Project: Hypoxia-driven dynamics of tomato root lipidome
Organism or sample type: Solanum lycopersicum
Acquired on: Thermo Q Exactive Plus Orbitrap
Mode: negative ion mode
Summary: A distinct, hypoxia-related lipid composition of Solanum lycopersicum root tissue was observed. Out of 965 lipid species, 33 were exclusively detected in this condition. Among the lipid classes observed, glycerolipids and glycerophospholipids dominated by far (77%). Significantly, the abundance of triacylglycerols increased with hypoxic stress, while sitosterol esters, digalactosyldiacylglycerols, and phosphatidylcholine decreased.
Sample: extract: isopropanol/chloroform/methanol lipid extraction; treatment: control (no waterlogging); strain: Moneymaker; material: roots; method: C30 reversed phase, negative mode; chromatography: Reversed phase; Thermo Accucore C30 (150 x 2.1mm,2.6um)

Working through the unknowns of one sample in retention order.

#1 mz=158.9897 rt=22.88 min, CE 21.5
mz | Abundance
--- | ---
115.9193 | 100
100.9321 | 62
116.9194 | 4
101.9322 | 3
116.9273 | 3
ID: Likely inorganic or metal-containing ion. (p = 0.80) The spectrum may be mixed.

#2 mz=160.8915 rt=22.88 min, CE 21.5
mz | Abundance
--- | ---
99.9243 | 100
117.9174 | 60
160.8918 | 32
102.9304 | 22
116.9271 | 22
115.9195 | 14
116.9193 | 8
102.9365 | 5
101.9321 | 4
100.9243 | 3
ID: Likely inorganic or metal-containing ion. (p = 0.80) The spectrum may be mixed.

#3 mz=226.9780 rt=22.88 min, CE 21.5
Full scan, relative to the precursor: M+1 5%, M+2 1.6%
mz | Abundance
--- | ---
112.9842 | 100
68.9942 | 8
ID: Likely inorganic or metal-containing ion. A better scan would help confirm this. (p = 0.78)

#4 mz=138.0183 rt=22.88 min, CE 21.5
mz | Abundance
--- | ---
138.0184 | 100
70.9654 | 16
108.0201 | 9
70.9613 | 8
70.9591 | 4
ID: Likely inorganic or metal-containing ion. (p = 0.80)

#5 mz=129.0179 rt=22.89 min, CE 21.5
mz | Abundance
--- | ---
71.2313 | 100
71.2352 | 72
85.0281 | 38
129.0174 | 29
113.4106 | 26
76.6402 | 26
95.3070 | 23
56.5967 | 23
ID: Likely inorganic or metal-containing ion. A better scan would help confirm this. (p = 0.78) The spectrum may be mixed.

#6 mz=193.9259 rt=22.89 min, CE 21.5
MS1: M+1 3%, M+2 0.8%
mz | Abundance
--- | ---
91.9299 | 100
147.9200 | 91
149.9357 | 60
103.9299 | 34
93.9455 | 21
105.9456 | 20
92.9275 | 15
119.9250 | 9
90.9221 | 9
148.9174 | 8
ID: Likely inorganic or metal-containing ion. (p = 0.80)

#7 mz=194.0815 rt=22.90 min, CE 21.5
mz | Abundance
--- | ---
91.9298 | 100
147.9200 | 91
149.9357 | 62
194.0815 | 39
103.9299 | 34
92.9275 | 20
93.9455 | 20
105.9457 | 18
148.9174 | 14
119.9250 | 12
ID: Likely inorganic or metal-containing ion. (p = 0.80) The spectrum may be mixed.

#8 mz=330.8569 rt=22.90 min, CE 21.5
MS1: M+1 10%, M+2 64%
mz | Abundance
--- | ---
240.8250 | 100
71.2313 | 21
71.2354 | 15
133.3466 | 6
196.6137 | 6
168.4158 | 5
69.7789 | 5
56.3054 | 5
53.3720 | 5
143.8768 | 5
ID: Likely inorganic or metal-containing ion. A better scan would help confirm this. (p = 0.78)

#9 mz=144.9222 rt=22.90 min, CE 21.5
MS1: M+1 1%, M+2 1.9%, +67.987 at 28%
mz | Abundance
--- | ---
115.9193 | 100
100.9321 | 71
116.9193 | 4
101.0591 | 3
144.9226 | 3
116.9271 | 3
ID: Likely inorganic or metal-containing ion. (p = 0.80)

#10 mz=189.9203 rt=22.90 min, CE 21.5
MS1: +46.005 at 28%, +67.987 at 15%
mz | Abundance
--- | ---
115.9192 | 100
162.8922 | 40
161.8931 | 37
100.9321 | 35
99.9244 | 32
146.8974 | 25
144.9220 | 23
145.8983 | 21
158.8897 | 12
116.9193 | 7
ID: Likely inorganic or metal-containing ion. (p = 0.80)

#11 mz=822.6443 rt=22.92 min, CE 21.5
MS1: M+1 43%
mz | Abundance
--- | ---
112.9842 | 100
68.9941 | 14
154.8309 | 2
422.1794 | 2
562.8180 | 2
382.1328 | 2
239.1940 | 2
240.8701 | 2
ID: Best ion formula, uncertain: C46H89NNaO9-. This ion alone may not settle the call.

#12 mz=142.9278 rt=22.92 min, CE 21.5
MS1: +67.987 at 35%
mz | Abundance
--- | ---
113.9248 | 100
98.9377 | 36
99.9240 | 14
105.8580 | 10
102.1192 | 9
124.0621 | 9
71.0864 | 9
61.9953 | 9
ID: Likely inorganic or metal-containing ion. (p = 0.80)

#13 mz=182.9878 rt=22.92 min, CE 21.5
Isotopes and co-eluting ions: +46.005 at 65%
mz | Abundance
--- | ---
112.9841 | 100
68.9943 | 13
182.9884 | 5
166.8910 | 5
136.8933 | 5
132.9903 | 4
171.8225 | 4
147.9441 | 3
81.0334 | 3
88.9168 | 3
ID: Likely inorganic or metal-containing ion. (p = 0.80)

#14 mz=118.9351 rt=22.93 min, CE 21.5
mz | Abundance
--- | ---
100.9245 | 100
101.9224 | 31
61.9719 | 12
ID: Likely inorganic or metal-containing ion. A better scan would help confirm this. (p = 0.78) The spectrum may be mixed.

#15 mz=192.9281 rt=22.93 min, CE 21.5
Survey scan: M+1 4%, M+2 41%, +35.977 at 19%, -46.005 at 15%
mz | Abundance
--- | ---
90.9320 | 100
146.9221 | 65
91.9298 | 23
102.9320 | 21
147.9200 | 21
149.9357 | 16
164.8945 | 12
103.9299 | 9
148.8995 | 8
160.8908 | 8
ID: Likely inorganic or metal-containing ion. (p = 0.80)

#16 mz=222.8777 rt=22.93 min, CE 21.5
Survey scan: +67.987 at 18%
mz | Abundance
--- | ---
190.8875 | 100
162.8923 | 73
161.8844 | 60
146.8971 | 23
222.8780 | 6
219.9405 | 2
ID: Likely inorganic or metal-containing ion. (p = 0.80)

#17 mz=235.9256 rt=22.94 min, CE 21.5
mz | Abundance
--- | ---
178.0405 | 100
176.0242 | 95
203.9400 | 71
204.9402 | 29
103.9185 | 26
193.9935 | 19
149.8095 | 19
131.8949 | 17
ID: Likely inorganic or metal-containing ion. A better scan would help confirm this. (p = 0.78) The spectrum may be mixed.

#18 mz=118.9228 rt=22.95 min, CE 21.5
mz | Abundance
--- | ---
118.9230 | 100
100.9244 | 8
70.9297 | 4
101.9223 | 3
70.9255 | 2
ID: Likely inorganic or metal-containing ion. (p = 0.80)

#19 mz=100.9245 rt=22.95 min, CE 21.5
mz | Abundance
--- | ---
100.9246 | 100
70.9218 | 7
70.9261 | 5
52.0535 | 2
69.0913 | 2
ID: Likely inorganic or metal-containing ion. (p = 0.80) The spectrum may be mixed.

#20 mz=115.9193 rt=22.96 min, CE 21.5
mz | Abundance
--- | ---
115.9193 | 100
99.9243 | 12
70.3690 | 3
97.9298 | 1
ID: Likely inorganic or metal-containing ion. A better scan would help confirm this. (p = 0.78)

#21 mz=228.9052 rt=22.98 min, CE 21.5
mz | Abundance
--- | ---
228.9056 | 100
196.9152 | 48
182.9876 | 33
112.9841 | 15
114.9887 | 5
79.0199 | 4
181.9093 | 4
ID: Likely inorganic or metal-containing ion. (p = 0.80)

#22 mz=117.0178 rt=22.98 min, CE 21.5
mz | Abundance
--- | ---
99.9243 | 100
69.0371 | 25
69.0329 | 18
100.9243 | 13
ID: Likely inorganic or metal-containing ion. A better scan would help confirm this. (p = 0.78) The spectrum may be mixed.

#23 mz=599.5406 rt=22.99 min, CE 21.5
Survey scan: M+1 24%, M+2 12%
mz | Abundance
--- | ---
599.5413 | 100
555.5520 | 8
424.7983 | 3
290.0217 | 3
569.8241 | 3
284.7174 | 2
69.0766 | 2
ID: Likely inorganic or metal-containing ion. (p = 0.65)

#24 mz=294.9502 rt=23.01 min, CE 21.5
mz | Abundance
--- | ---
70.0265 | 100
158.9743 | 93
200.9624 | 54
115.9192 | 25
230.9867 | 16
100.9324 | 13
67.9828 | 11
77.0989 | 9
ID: Likely inorganic or metal-containing ion. (p = 0.80)

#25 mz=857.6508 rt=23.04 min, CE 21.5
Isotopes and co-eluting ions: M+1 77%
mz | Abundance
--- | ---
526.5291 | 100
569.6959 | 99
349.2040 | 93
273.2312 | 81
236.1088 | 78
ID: Best ion formula, uncertain: C52H89O9-. A better scan would help confirm this. Much of the strong signal is not assigned to this ion.

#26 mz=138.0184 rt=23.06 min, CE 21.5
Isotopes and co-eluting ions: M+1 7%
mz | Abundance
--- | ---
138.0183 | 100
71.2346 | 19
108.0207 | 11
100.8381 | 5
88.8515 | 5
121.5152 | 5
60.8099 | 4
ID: Likely inorganic or metal-containing ion. A better scan would help confirm this. (p = 0.78)

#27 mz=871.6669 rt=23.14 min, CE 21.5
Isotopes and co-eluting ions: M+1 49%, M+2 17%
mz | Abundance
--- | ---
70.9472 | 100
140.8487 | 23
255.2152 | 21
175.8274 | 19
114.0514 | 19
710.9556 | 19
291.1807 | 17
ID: Best ion formula, uncertain: C53H91O9-. A better scan would help confirm this. Much of the strong signal is not assigned to this ion.

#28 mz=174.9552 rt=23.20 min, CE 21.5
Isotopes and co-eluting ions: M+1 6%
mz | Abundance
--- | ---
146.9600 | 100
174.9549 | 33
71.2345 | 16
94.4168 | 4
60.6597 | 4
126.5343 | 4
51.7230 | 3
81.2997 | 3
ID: Likely inorganic or metal-containing ion. A better scan would help confirm this. (p = 0.78)

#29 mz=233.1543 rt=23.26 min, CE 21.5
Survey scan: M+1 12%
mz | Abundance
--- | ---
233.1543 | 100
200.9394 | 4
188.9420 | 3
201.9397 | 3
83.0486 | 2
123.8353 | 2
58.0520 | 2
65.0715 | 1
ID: Likely inorganic or metal-containing ion. A better scan would help confirm this. (p = 0.78)

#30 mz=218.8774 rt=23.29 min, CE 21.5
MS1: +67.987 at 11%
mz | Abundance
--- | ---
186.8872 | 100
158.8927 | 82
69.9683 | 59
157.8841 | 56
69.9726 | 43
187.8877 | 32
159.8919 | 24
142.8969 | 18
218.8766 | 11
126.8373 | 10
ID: Likely inorganic or metal-containing ion. (p = 0.80)
